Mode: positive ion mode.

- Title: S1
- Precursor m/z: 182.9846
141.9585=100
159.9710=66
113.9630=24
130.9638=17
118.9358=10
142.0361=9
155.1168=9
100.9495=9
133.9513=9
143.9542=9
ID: Reads as inorganic or metal-containing ion. Confidence 0.80. Observed at 1.8 min.

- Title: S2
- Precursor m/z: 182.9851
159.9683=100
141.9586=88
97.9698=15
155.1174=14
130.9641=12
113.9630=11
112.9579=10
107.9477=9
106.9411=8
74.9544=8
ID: Reads as inorganic or metal-containing ion. Confidence 0.80. Observed at 1.8 min.

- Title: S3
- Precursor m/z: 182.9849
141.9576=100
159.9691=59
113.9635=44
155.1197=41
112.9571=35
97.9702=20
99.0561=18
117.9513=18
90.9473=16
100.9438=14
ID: Reads as inorganic or metal-containing ion. This scan alone may not settle the call. Confidence 0.78. Observed at 1.8 min.

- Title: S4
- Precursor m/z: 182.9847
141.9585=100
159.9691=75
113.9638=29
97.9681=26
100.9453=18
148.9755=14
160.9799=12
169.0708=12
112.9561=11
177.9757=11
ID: Reads as inorganic or metal-containing ion. This scan alone may not settle the call. Confidence 0.78. Observed at 1.9 min.

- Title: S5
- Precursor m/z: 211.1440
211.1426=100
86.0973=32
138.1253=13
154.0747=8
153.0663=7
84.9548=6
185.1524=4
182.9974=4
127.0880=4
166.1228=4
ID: [M+H]+ of C11H18N2O2; a weak lead is Cyclo(proline-leucine), CC(C)CC1NC(=O)C2CCCN2C1=O or something close to it. Observed at 1.9 min.

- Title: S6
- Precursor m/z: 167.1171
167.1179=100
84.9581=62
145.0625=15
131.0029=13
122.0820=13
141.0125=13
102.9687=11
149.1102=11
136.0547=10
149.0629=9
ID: Tentative composition C9H15N2O+. This scan alone may not settle the call. Some main peaks are unassigned, so the spectrum may be mixed. Observed at 1.9 min.

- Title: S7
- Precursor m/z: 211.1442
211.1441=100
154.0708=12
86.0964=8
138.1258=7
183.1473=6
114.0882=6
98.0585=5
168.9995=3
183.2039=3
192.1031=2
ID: The ion is C11H19N2O2+. Observed at 1.9 min.

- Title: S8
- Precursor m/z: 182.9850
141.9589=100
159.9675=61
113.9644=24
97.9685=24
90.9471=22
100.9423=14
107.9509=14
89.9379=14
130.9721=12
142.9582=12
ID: Reads as inorganic or metal-containing ion. This scan alone may not settle the call. Confidence 0.78. Observed at 1.9 min.

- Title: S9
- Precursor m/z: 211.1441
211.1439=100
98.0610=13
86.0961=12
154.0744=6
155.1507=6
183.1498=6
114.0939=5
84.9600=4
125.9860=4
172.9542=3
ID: [M+H]+ of C11H18N2O2; a weak lead is Cyclo(proline-leucine), CC(C)CC1NC(=O)C2CCCN2C1=O or something close to it. Observed at 1.9 min.

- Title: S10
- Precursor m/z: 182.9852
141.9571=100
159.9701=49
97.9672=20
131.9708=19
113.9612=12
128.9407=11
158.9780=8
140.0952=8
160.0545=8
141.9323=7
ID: Reads as inorganic or metal-containing ion. This scan alone may not settle the call. Confidence 0.75. Observed at 1.9 min.

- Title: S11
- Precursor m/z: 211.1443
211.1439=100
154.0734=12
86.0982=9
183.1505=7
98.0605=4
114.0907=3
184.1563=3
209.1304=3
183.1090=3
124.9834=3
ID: [M+H]+ of C11H18N2O2; a weak lead is Cyclo(proline-leucine), CC(C)CC1NC(=O)C2CCCN2C1=O or something close to it. Observed at 2.0 min.

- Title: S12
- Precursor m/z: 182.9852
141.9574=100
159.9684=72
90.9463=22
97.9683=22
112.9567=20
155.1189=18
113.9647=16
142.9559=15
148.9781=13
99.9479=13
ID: Reads as inorganic or metal-containing ion. Confidence 0.80. Observed at 2.0 min.

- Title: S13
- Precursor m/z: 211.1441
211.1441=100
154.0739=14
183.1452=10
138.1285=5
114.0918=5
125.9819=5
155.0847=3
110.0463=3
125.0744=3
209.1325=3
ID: [M+H]+ of C11H18N2O2; a weak lead is Cyclo(proline-leucine), CC(C)CC1NC(=O)C2CCCN2C1=O or something close to it. Observed at 2.0 min.

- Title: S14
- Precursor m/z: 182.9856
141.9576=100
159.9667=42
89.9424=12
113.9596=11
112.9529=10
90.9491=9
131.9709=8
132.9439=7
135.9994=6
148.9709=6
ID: Reads as inorganic or metal-containing ion. Confidence 0.80. Observed at 2.0 min.

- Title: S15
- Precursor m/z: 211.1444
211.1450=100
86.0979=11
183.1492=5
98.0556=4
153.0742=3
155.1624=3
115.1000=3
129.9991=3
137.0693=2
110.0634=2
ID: Likely formula C11H18N2O2 ([M+H]+, ion C11H19N2O2+). Observed at 2.1 min.

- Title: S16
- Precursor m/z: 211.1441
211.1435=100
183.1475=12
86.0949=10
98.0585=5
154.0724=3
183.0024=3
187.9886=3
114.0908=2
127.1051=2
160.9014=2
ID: [M+H]+ of C11H18N2O2; a weak lead is Cyclo(proline-leucine), CC(C)CC1NC(=O)C2CCCN2C1=O or something close to it. Observed at 2.1 min.

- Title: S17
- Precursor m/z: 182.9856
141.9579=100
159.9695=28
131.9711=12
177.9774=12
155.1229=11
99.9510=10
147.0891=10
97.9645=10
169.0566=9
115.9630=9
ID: Reads as inorganic or metal-containing ion. This scan alone may not settle the call. Confidence 0.78. Observed at 2.1 min.

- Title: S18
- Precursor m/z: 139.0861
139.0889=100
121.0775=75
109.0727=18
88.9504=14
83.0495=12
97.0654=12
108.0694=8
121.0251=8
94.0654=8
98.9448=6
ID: Mass differences fit CH3NO to 94.0654. Fragments with one fitting formula: 97.0654 C6H9O+, 94.0654 C6H8N+, 83.0495 C5H7O+. No confident formula. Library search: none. Observed at 2.2 min.

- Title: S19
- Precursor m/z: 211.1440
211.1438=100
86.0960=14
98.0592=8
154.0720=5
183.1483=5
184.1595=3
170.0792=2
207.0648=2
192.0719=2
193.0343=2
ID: [M+H]+ of C11H18N2O2; a weak lead is Cyclo(proline-leucine), CC(C)CC1NC(=O)C2CCCN2C1=O or something close to it. Observed at 2.3 min.

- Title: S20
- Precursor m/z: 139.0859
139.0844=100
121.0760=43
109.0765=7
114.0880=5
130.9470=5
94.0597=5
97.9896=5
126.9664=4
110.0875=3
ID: Mass differences fit H2O to 121.0760. Tentative formulas, best first: C7H11N2O+ (score 0.80, explains 42%). Top candidate: [M+H]+ of C7H10N2O. Under C7H11N2O+: fragment formulas: 121.0760 C7H9N2+, 109.0765 C6H9N2+. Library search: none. Observed at 2.3 min.

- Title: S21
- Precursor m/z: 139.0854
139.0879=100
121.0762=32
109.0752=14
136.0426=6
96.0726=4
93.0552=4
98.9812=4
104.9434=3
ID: Mass differences fit CH2O to 109.0752. Tentative formulas, best first: C7H11N2O+ (score 0.80, explains 48%). Top candidate: [M+H]+ of C7H10N2O. Under C7H11N2O+: main product ions: 121.0762 C7H9N2+, 109.0752 C6H9N2+. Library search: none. Observed at 2.3 min.

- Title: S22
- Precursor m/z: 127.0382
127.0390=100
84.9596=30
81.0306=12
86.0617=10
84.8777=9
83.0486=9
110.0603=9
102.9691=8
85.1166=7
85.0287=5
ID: Tentative composition C6H7O3+. This scan alone may not settle the call. Observed at 2.3 min.

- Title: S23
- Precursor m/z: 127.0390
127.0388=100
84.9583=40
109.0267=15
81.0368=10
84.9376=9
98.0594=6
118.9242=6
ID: Tentative composition C6H7O3+. This scan alone may not settle the call. Observed at 2.3 min.

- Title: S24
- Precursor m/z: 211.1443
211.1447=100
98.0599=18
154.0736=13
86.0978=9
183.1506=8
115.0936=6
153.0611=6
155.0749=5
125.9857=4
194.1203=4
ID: [M+H]+ of C11H18N2O2; a weak lead is Cyclo(proline-leucine), CC(C)CC1NC(=O)C2CCCN2C1=O or something close to it. Observed at 2.3 min.

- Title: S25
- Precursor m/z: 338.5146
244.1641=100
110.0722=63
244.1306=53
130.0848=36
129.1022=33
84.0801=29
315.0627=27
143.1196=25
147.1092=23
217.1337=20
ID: Fragments with one fitting formula: 84.0801 C5H10N+. No confident formula. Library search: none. Observed at 2.4 min.

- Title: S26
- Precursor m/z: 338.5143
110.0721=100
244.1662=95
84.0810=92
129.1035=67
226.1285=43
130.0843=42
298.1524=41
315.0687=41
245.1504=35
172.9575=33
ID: Fragments with one fitting formula: 84.0810 C5H10N+. No confident formula. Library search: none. Observed at 2.4 min.

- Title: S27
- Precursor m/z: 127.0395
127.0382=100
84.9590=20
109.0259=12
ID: Tentative composition C6H7O3+. This scan alone may not settle the call. Observed at 2.4 min.

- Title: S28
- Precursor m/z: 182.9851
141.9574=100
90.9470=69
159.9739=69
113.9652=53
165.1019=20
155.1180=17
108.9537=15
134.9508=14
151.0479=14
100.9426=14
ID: Reads as inorganic or metal-containing ion. This scan alone may not settle the call. Confidence 0.78. Observed at 2.4 min.

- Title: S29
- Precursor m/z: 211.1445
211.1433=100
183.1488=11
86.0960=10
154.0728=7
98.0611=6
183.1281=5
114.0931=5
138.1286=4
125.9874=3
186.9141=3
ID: [M+H]+ of C11H18N2O2; a weak lead is Cyclo(proline-leucine), CC(C)CC1NC(=O)C2CCCN2C1=O or something close to it. Observed at 2.4 min.

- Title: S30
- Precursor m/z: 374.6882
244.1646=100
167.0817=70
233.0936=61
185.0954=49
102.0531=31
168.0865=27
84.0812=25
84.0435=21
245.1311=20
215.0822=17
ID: Fragments with one fitting formula: 84.0812 C5H10N+. No confident formula. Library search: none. Observed at 2.4 min.

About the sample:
Acquired on: maXis
Study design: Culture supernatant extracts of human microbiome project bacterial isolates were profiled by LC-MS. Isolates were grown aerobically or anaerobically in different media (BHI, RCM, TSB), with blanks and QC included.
Run type: blank
Method: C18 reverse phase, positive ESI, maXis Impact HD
Data set: HMP cultures full set
Accession: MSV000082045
